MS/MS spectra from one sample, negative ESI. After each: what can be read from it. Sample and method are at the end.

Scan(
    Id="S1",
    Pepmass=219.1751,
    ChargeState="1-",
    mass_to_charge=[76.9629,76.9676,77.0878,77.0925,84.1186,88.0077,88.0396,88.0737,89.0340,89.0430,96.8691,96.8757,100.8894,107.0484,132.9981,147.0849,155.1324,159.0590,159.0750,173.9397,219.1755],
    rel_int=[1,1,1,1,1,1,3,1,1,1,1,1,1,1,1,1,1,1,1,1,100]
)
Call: Tentative composition C15H23O-. This scan alone may not settle the call. RT 6.6 min.

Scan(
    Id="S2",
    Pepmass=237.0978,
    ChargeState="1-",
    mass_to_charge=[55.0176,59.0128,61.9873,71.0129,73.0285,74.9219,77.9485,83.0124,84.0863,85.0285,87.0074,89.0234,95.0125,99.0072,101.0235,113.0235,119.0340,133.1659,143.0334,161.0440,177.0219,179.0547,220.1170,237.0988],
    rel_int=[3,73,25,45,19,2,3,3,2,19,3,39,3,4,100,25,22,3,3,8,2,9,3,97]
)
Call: Tentative composition C9H17O7-. This scan alone may not settle the call. (p = 0.90). RT 7.5 min.
Fragment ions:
- 71.0129 C3H3O2-
- 89.0234 C3H5O3-
- 101.0235 C4H5O3-
- 113.0235 C5H5O3-
- 237.0988 C9H17O7- precursor

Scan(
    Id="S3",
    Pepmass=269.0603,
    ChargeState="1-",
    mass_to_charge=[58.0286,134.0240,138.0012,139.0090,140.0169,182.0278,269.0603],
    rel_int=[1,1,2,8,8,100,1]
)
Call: Likely 3-(Cystein-S-yl)paracetamol, CC(=O)Nc1ccc(O)c(SCC(N)C(=O)O)c1 (C11H14N2O4S, [M-H]-). Class: Carboxylic acids and derivatives. (p = 0.72). RT 7.5 min.
Possible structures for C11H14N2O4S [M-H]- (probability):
- 3-(Cystein-S-yl)paracetamol, CC(=O)Nc1ccc(O)c(SCC(N)C(=O)O)c1, p=72%
- CC(=O)Nc1ccc(O)cc1SCC(N)C(=O)O, p=6%
- not listed, p=22%
Fragment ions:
- 140.0169 C6H6NOS-
- 182.0278 C8H8NO2S-
- 269.0603 C11H13N2O4S- precursor

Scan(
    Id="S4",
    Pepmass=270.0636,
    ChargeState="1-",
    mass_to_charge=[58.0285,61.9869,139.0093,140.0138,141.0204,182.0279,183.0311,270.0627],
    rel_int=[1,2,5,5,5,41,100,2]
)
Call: Tentative composition C11H13N2O4S-. What was isolated is the M+1 isotope of that ion. RT 7.7 min.

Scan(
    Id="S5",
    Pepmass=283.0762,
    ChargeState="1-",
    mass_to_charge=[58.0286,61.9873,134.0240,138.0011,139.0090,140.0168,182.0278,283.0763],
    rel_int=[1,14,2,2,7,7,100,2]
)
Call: Candidate ion formulas, none certain: C12H15N2O4S- (score 0.73, explains 79%). Under C12H15N2O4S-: fragments: 182.0278 C8H8NO2S-, 140.0168 C6H6NOS-. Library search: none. RT 8.6 min.

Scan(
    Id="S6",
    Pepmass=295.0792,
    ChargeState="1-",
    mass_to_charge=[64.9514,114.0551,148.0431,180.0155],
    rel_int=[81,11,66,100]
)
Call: Likely Penicillamine disulfide, CC(C)(SSC(C)(C)C(N)C(=O)O)C(N)C(=O)O (C10H20N2O4S2, [M-H]-). (p = 0.71). RT 9.4 min.
Possible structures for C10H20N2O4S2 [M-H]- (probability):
- Penicillamine disulfide, CC(C)(SSC(C)(C)C(N)C(=O)O)C(N)C(=O)O, p=71%
- not listed, p=29%
Fragment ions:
- 114.0551 C5H8NO2-
- 148.0431 C5H10NO2S-
- 180.0155 C5H10NO2S2-

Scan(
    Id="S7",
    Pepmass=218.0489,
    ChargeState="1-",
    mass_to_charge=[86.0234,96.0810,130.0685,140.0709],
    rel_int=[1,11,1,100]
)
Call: Tentative composition C8H10NO6-. What was isolated is the M+2 isotope of that ion. (p = 0.72). RT 9.9 min.

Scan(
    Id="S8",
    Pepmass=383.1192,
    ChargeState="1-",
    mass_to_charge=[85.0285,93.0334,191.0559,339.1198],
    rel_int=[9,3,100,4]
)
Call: Tentative composition C14H23O12-. (p = 0.86). RT 9.9 min.
Fragment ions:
- 85.0285 C4H5O2-
- 191.0559 C7H11O6-

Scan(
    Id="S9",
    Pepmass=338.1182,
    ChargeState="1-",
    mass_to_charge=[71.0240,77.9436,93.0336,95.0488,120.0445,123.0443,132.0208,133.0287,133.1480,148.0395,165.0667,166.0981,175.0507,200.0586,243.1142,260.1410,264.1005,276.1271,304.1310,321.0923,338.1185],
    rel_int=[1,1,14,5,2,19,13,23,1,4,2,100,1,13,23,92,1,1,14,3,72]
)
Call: Tentatively CC1(C)SC(CNC(=O)C(N)c2ccc(O)cc2)NC1C(=O)O (C15H21N3O4S, [M-H]-). Class: Carboxylic acids and derivatives. (p = 0.53). RT 10.1 min.
Possible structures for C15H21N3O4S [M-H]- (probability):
- CC1(C)SC(CNC(=O)C(N)c2ccc(O)cc2)NC1C(=O)O, p=53%
- not listed, p=47%
Fragment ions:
- 93.0336 C4H3N3-•
- 166.0981 C8H12N3O-
- 200.0586 C11H8N2O2-•
- 243.1142 C14H15N2O2-
- 260.1410 C14H18N3O2-
- 304.1310 C15H18N3O4-
- 338.1185 C15H20N3O4S- precursor

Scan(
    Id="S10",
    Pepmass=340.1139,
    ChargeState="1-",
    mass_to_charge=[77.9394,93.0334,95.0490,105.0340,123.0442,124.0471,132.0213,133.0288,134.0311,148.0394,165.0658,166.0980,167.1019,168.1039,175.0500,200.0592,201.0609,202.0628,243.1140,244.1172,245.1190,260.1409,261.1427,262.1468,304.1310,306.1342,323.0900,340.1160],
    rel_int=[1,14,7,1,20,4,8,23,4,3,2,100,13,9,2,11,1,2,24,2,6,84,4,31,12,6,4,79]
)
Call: Candidate ion formulas, none certain: C18H18N3O2S- (score 0.16, explains 75%). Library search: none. RT 10.4 min.

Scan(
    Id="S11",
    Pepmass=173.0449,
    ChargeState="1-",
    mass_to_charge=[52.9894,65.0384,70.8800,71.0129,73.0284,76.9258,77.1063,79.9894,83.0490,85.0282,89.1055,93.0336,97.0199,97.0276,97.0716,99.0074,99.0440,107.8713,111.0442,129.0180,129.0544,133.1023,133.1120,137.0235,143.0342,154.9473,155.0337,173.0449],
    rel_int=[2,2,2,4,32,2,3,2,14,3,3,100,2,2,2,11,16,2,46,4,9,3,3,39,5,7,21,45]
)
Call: Tentative composition C7H9O5-. The call may need more than this one scan. RT 11.0 min.

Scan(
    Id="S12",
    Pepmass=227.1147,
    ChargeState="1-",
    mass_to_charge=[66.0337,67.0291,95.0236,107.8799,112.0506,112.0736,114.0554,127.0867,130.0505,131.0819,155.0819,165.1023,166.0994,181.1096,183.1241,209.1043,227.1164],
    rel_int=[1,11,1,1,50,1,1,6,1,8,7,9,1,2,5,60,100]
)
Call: Losses from the precursor: H2O to 209.1043. Low-mass fragments fit 131.0819 C5H11N2O2-. No confident formula. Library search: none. RT 11.2 min.

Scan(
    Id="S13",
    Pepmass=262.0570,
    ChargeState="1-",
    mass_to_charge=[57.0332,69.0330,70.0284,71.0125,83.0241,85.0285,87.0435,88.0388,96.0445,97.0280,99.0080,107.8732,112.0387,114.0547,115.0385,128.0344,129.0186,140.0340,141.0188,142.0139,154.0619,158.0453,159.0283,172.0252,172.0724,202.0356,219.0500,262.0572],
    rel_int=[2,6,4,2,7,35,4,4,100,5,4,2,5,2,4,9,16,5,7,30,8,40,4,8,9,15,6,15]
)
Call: Losses from the precursor: C2H4O2 to 202.0356. Low-mass fragments fit 142.0139 C5H4NO4-, 83.0241 C3H3N2O-. No confident formula. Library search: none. RT 11.6 min.

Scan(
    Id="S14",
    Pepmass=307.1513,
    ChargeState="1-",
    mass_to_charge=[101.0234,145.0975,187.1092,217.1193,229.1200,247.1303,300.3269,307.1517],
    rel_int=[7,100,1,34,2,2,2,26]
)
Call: Tentatively fructosyl-lysine, NC(CCCCNCC(=O)C(O)C(O)C(O)CO)C(=O)O (C12H24N2O7, [M-H]-). Class: Carboxylic acids and derivatives. (p = 0.64). RT 15.6 min.
Possible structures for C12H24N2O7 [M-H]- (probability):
- fructosyl-lysine, NC(CCCCNCC(=O)C(O)C(O)C(O)CO)C(=O)O, p=64%
- not listed, p=36%
Fragment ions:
- 145.0975 C6H13N2O2-
- 217.1193 C9H17N2O4-
- 307.1517 C12H23N2O7- precursor

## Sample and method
Source: Homo sapiens
Mass spectrometer: Thermo Q Exactive HF hybrid Orbitrap
Study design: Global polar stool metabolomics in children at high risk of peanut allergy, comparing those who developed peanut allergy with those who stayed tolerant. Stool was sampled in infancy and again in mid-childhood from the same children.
Time: infancy
Clinical group: not peanut allergic (tolerant)
Material: feces
Sample: chromatography: HILIC; SeQuant ZIC-pHILIC (150 x 2.1 mm,5um); allergic infant: Tolerant infant
Data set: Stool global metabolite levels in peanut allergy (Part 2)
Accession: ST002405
